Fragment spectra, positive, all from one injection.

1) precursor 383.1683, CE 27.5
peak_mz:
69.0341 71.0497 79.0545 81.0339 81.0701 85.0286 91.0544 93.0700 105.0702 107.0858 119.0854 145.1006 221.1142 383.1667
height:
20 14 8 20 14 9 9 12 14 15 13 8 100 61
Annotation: Low-mass fragments fit 145.1006 C11H13+, 119.0854 C9H11+, 107.0858 C8H11+, 105.0702 C8H9+, 93.0700 C7H9+, 91.0544 C7H7+, 85.0286 C4H5O2+, 81.0701 C6H9+, 81.0339 C5H5O+, 79.0545 C6H7+, 71.0497 C4H7O+.

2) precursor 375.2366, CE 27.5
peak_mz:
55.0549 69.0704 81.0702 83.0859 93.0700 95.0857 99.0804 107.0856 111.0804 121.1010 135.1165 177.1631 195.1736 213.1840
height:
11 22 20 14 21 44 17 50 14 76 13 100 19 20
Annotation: [M+H]+ of C19H34O7; a weak lead is Tsangane L 3-glucoside, CC1=C(CCC(C)O)C(C)(C)CC(OC2OC(CO)C(O)C(O)C2O)C1 or something close to it. Likely class: Prenol lipids.
Peaks: 55.0549 C4H7+ | 69.0704 C5H9+ | 81.0702 C6H9+ | 83.0859 C6H11+ | 93.0700 C7H9+ | 95.0857 C7H11+ | 99.0804 C6H11O+ | 107.0856 C8H11+ | 111.0804 C7H11O+ | 121.1010 C9H13+ | 135.1165 C10H15+ | 177.1631 C13H21+ | 195.1736 C13H23O+ | 213.1840 C13H25O2+
Chance of each structure for C19H34O7 [M+H]+: Tsangane L 3-glucoside, CC1=C(CCC(C)O)C(C)(C)CC(OC2OC(CO)C(O)C(O)C2O)C1 0.32 | CC1=C(CCC(C)OC2OC(CO)C(O)C(O)C2O)C(C)(C)CC(O)C1 0.12 | other 0.56

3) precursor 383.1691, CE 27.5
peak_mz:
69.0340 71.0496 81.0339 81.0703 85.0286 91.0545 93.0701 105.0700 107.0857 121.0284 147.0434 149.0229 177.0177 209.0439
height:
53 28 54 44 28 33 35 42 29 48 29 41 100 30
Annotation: C19H27O8+; most likely C19H26O8 as [M+H]+. No structure assigned.
Peaks: 69.0340 C4H5O+ | 71.0496 C4H7O+ | 81.0339 C5H5O+ | 81.0703 C6H9+ | 85.0286 C4H5O2+ | 91.0545 C7H7+ | 93.0701 C7H9+ | 105.0700 C8H9+ | 107.0857 C8H11+ | 121.0284 C7H5O2+ | 147.0434 C9H7O2+ | 149.0229 C8H5O3+ | 177.0177 C9H5O4+ | 209.0439 C10H9O5+

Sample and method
Organism listed for the study: Nerium oleander
Acquired on: Q Exactive
Dataset: Reference metabolome of Nerium oleander, several tissues, redundant spectra removed
